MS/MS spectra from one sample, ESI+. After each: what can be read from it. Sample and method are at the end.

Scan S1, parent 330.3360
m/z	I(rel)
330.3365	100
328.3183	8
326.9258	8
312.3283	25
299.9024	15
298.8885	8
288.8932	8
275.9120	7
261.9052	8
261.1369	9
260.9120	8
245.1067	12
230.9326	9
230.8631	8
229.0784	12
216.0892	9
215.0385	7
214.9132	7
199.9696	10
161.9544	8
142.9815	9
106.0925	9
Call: Tentative composition C20H44NO2+. A better scan would help confirm this. Retention time: 389 s.

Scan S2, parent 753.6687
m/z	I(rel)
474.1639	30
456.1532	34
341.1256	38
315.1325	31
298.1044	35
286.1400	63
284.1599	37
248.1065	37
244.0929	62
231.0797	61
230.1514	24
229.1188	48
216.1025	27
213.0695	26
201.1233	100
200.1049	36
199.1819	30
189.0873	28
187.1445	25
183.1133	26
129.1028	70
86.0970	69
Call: Low-mass fragments fit 129.1028 C6H13N2O+, 86.0970 C5H12N+. Commonly read as 86.0970 (leucine or isoleucine immonium), though other structures fit. No confident formula. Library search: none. Retention time: 384 s.

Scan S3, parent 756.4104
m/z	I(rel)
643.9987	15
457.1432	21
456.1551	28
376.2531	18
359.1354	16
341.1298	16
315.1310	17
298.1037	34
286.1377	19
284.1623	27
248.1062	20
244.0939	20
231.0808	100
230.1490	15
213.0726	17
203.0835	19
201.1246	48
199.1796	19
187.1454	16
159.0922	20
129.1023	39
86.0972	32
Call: Low-mass fragments fit 159.0922 C10H11N2+, 86.0972 C5H12N+. Commonly read as 159.0922 (tryptophan immonium), 86.0972 (leucine or isoleucine immonium), though other structures fit. No confident formula. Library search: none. Retention time: 401 s.

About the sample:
Organism or sample type: Mus musculus
Mass spectrometer: maXis
Time: d0 pre treatment
Treatment: drinking water only (control)
Method: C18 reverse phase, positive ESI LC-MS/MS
Material: feces
Treatment stage: Pre-treatment
Accession: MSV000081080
